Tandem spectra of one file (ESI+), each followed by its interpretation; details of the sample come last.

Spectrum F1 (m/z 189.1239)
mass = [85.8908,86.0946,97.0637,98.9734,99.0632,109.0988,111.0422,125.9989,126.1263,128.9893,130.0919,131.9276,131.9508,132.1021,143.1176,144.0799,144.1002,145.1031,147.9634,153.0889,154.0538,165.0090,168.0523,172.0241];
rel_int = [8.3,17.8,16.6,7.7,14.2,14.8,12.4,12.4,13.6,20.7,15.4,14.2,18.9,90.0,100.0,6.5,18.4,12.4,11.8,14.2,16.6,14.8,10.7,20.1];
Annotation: Precursor loses CH2O2 to 143.1176. Small ions: 144.0799 C10H10N+, 143.1176 C7H15N2O+, 132.1021 C6H14NO2+. Candidate ion formulas, none certain: C8H17N2O3+ 0.13. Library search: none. Eluted at 87 s.

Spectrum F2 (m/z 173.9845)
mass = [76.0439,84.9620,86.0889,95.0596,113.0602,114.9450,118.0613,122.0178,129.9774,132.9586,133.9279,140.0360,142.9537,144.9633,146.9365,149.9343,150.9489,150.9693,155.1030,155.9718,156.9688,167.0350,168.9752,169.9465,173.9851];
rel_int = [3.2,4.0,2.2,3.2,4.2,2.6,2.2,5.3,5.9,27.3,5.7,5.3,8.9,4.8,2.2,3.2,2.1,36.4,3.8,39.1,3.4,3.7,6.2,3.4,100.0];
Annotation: Reads as inorganic or metal-containing ion. Eluted at 91 s.

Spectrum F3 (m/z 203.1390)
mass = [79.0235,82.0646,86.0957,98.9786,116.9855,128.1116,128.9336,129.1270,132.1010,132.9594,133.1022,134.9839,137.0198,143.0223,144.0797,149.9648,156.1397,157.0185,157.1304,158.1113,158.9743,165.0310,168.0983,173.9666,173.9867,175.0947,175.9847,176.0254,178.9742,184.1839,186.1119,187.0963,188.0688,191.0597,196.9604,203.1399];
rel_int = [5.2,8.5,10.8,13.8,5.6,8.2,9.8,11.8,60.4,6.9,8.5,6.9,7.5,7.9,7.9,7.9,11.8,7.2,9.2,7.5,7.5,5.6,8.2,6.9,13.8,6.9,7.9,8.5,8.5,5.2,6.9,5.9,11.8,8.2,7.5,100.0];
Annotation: Likely formula C9H18N2O3 ([M+H]+, ion C9H19N2O3+). Eluted at 93 s.

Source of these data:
Species: Mus musculus
Mass spectrometer: maXis
Study: CalTech murine model autism study
Tags: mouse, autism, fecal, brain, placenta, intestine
